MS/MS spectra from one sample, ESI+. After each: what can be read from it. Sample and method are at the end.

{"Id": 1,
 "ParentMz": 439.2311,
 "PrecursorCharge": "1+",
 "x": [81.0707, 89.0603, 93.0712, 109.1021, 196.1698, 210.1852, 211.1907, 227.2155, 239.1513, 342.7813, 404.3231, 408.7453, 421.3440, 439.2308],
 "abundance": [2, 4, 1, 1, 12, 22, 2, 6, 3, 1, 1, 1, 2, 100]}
Small ions: 109.1021 C8H13+, 89.0603 C4H9O2+, 81.0707 C6H9+. Possible markers: 89.0603 (polyethylene glycol unit). No formula scored well. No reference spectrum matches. RT 295 s.

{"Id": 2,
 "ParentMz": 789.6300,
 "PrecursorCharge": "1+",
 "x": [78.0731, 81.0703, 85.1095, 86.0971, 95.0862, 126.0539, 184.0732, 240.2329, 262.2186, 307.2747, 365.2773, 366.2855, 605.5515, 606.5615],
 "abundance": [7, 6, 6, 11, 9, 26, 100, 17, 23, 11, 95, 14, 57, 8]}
Small ions: 95.0862 C7H11+, 86.0971 C5H12N+, 81.0703 C6H9+. No formula scored well. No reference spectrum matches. RT 284 s.

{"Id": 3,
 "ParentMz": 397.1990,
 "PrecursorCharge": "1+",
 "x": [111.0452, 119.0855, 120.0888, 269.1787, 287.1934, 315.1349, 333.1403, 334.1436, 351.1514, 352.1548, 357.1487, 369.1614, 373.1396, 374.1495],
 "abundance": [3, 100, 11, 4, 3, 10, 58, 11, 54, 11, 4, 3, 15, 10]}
Composition C24H29O5+; not identified further. A better scan would help confirm this. Some main peaks are unassigned, so the spectrum may be mixed. RT 323 s.

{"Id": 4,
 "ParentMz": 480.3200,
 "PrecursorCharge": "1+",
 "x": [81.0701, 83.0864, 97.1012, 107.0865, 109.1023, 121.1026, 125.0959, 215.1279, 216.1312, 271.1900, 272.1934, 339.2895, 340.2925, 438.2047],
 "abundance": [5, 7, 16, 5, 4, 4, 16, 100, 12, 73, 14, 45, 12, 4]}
Small ions: 97.1012 C7H13+, 83.0864 C6H11+. No formula scored well. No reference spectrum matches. RT 315 s.

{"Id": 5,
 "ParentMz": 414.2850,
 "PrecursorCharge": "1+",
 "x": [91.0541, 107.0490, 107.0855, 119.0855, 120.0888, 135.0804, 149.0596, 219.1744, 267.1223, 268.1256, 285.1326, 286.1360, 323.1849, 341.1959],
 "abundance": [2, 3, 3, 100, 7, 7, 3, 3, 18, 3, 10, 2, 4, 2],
 "ion": ["", "", "", "C9H11+", "", "C9H11O+", "", "", "", "", "C14H21O6+ (C8H19N lost)", "", "", ""]}
Tentatively CC(C)(C)c1cc(CCC(=O)OCC(CO)(CO)CO)cc(C(C)(C)C)c1O (C22H36O6, [M+NH4]+). RT 304 s.
Ranked candidates for C22H36O6 [M+NH4]+: CC(C)(C)c1cc(CCC(=O)OCC(CO)(CO)CO)cc(C(C)(C)C)c1O 0.64 | not listed 0.36

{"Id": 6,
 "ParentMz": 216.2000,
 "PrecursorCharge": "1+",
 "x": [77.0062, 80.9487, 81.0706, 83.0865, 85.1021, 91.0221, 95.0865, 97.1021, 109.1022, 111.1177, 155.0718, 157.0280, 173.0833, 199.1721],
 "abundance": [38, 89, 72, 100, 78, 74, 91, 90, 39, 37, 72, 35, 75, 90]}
No formula scored well. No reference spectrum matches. RT 281 s.

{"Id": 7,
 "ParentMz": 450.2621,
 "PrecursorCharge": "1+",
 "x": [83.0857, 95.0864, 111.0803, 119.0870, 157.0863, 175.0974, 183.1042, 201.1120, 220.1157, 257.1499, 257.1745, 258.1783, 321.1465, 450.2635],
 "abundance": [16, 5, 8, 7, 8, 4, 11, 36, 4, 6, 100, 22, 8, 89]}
Small ions: 157.0863 C8H13O3+, 95.0864 C7H11+, 83.0857 C6H11+. No formula scored well. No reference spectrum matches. RT 322 s.

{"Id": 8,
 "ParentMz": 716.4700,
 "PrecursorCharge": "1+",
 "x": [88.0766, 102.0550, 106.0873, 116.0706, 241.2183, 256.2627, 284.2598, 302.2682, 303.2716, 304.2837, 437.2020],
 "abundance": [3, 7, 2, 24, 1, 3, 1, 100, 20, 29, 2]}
Small ions: 116.0706 C5H10NO2+, 102.0550 C4H8NO2+. No formula scored well. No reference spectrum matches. RT 324 s.

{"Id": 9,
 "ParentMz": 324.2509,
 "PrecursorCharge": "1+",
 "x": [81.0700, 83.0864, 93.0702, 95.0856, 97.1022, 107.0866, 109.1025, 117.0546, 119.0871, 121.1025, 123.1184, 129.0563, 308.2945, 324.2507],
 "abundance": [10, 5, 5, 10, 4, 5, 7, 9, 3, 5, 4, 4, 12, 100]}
Composition C17H35NNaO3+; not identified further. This ion alone may not settle the call. RT 337 s.

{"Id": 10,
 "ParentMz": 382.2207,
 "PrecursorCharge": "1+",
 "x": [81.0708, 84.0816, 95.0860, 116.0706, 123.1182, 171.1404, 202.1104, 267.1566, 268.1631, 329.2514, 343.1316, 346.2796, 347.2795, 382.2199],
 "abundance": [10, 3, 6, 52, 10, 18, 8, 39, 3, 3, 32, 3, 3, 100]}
Small ions: 116.0706 C5H10NO2+, 95.0860 C7H11+, 84.0816 C5H10N+, 81.0708 C6H9+. No formula scored well. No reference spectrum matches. RT 297 s.

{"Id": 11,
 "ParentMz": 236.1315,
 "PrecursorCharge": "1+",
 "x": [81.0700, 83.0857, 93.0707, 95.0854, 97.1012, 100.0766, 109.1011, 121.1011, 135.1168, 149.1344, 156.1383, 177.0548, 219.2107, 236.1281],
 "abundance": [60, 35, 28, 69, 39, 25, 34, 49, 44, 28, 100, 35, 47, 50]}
Tentative formulas, best first: C10H22NO3S+, score 0.62. If right, neutral C10H21NO3S, [M+H]+. Assuming C10H22NO3S+: assigned ions: 156.1383 C9H18NO+, 109.1011 C8H13+, 100.0766 C5H10NO+, 97.1012 C7H13+, 95.0854 C7H11+, 93.0707 C7H9+, 83.0857 C6H11+, 81.0700 C6H9+. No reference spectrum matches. RT 289 s.

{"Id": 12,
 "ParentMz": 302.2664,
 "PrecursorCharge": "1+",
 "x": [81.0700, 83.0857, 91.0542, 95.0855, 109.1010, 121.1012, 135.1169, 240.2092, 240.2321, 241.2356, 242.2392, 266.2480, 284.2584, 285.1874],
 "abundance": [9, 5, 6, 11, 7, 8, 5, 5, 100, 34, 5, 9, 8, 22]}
Small ions: 95.0855 C7H11+, 91.0542 C7H7+, 81.0700 C6H9+. No formula scored well. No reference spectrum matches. RT 296 s.

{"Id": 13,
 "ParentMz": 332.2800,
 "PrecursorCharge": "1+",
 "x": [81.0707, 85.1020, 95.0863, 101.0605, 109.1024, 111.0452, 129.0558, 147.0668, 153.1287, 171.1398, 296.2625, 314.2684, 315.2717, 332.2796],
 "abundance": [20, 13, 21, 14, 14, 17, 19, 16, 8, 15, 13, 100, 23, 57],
 "ion": ["C6H9+", "C6H13+", "C7H11+", "C5H9O2+", "", "", "", "", "", "", "", "C18H36NO3+ (H2O lost)", "", "C18H38NO4+ precursor"]}
C18H38NO4+; most likely C18H37NO4 as [M+H]+. No structure assigned. RT 282 s.

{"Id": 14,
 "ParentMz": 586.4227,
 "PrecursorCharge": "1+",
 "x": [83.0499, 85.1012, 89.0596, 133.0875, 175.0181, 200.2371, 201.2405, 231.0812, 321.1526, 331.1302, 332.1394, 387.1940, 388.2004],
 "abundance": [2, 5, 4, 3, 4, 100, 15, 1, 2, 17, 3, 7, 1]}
Small ions: 85.1012 C6H13+. Tentative formulas, best first: C32H61NO6P+, score 0.40. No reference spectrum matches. RT 313 s.

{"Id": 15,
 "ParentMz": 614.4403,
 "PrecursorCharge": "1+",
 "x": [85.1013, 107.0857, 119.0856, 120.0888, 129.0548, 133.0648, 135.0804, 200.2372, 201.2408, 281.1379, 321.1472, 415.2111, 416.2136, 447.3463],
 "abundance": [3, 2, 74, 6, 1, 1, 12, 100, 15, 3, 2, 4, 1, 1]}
Small ions: 119.0856 C9H11+. Tentative formulas, best first: C37H60NO6+, score 0.40. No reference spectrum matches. RT 320 s.

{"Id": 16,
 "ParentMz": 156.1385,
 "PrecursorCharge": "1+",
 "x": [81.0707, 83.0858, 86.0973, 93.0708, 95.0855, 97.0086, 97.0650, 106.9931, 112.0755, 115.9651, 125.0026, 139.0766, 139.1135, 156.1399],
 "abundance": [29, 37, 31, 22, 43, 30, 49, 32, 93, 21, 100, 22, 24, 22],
 "ion": ["C6H9+ (C3H9NO lost)", "C6H11+ (C3H7NO lost)", "C5H12N+ (C4H6O lost)", "C7H9+ (C2H9NO lost)", "C7H11+ (C2H7NO lost)", "", "C6H9O+ (C3H9N lost)", "", "C6H10NO+ (C3H8 lost)", "", "", "", "", "C9H18NO+ precursor"]}
Tentative composition C9H18NO+. RT 289 s.

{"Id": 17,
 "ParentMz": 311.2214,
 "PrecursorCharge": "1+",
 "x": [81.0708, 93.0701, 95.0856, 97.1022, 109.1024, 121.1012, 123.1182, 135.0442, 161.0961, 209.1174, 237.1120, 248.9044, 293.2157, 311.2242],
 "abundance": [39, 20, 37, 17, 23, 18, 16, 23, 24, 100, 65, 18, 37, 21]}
Composition C18H31O4+; not identified further. RT 299 s.

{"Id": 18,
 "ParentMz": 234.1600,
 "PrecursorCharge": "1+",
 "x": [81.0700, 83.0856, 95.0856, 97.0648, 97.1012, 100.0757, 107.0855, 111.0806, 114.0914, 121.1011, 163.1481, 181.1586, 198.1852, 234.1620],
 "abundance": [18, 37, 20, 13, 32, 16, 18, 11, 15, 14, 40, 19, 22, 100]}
Small ions: 163.1481 C12H19+, 107.0855 C8H11+, 97.1012 C7H13+, 95.0856 C7H11+, 83.0856 C6H11+, 81.0700 C6H9+. Tentative formulas, best first: C13H20N3O+, score 0.21. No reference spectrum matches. RT 325 s.

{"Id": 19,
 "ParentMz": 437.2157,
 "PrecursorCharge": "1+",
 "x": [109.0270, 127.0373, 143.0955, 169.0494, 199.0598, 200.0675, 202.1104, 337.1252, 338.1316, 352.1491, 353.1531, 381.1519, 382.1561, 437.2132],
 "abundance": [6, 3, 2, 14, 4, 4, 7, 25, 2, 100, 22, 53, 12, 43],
 "ion": ["C4H6NaO2+", "", "", "C8H9O4+", "", "", "", "C15H22NaO7+ (C6H12O lost)", "", "C16H25NaO7+•", "", "C17H26NaO8+ (C4H8 lost)", "", "C21H34NaO8+ precursor"]}
Tentative composition C21H34NaO8+. RT 288 s.

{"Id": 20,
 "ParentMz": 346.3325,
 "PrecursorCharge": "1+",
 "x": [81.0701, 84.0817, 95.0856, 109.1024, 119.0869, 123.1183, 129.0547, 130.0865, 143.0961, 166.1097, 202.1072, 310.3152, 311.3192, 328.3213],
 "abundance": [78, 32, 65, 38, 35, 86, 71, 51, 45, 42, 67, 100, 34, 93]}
Losses from the precursor: H2O to 328.3213. Small ions: 130.0865 C6H12NO2+, 95.0856 C7H11+, 84.0817 C5H10N+, 81.0701 C6H9+. Possible markers: 84.0817 (lysine or pipecolate immonium). No formula scored well. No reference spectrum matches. RT 310 s.

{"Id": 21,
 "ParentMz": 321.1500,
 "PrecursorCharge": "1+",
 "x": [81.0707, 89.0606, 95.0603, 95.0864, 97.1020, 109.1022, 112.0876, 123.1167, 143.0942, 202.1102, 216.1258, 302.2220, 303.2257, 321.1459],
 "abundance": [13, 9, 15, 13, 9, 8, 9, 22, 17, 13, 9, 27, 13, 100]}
Small ions: 109.1022 C8H13+, 97.1020 C7H13+, 95.0864 C7H11+, 95.0603 C5H7N2+, 89.0606 C4H9O2+, 81.0707 C6H9+. Possible markers: 89.0606 (polyethylene glycol unit). No formula scored well. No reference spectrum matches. RT 325 s.

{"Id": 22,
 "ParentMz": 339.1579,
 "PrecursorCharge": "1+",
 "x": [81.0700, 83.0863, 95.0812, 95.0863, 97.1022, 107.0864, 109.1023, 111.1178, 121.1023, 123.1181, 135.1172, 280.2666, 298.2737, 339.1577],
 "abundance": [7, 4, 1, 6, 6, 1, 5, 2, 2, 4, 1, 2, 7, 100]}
Small ions: 111.1178 C8H15+, 107.0864 C8H11+, 97.1022 C7H13+, 95.0863 C7H11+, 83.0863 C6H11+, 81.0700 C6H9+. No formula scored well. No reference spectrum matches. RT 291 s.

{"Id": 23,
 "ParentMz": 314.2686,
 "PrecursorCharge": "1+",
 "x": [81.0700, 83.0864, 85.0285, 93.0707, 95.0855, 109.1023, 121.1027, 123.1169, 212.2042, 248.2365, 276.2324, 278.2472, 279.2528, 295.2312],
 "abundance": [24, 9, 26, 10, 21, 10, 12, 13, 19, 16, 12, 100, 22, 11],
 "ion": ["C6H9+", "C6H11+", "C4H5O2+", "C7H9+", "C7H11+", "", "", "", "", "C17H30N+ (CH6O3 lost)", "", "C18H32NO+ (2 H2O lost)", "", ""]}
C18H36NO3+; most likely C18H35NO3 as [M+H]+. No structure assigned. RT 283 s.

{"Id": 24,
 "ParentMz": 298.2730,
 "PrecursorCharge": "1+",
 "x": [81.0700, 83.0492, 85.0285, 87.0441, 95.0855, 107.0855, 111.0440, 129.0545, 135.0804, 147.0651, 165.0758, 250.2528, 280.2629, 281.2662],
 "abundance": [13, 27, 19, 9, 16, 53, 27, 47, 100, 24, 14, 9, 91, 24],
 "ion": ["C6H9+", "C5H7O+", "C4H5O2+", "C4H7O2+", "C7H11+", "C8H11+ (C10H25NO2 lost)", "C6H7O2+ (C12H29N lost)", "", "C9H11O+ (C9H25NO lost)", "", "", "C17H32N+ (CH4O2 lost)", "C18H34NO+ (H2O lost)", ""]}
Tentatively the lipid SPB 18:2;O2 (C18H35NO2, [M+H]+). RT 323 s.

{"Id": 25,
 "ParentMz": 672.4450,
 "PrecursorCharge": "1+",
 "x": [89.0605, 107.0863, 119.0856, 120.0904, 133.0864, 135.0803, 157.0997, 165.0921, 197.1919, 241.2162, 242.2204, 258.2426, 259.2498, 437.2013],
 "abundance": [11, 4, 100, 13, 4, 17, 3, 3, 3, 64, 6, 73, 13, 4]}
Small ions: 119.0856 C9H11+, 89.0605 C4H9O2+. Tentative formulas, best first: C37H63NNaO8+, score 0.12. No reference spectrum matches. RT 330 s.

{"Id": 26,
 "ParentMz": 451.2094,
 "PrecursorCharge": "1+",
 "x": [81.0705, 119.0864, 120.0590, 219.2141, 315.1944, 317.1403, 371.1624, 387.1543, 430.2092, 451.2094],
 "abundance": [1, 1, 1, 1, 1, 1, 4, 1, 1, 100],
 "ion": ["C6H9+", "C9H11+", "", "", "", "C18H21O5+ (C7H11NaO lost)", "", "", "", "C25H32NaO6+ precursor"]}
Tentative composition C25H32NaO6+. RT 338 s.

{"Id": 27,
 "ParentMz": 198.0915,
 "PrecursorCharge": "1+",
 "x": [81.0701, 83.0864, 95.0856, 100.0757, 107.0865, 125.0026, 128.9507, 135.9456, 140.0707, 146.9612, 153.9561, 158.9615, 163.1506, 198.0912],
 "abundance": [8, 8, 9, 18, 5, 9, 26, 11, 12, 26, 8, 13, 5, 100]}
Small ions: 107.0865 C8H11+, 83.0864 C6H11+. No formula scored well. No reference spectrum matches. RT 291 s.

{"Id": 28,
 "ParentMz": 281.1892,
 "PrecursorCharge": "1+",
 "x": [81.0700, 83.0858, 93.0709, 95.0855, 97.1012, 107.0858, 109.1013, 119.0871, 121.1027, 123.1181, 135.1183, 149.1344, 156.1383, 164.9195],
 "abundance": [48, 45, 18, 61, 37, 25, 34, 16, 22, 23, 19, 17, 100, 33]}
Small ions: 109.1013 C8H13+, 107.0858 C8H11+, 97.1012 C7H13+, 95.0855 C7H11+, 93.0709 C7H9+, 83.0858 C6H11+, 81.0700 C6H9+. No formula scored well. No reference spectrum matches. RT 288 s.

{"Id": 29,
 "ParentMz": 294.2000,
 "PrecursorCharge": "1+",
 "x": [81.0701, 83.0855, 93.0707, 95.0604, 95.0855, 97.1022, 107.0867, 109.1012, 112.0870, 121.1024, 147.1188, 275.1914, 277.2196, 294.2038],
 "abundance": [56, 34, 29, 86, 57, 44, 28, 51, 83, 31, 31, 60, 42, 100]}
Small ions: 109.1012 C8H13+, 97.1022 C7H13+, 95.0855 C7H11+, 95.0604 C5H7N2+, 93.0707 C7H9+, 83.0855 C6H11+, 81.0701 C6H9+. No formula scored well. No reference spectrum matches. RT 292 s.

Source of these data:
Listed for the study as a whole: Homo sapiens, Propionibacterium acnes
Mass spectrometer: Q Exactive
Preparation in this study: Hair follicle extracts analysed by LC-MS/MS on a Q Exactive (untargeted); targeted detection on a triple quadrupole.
Title: hair follicles propimycin detection
Keywords: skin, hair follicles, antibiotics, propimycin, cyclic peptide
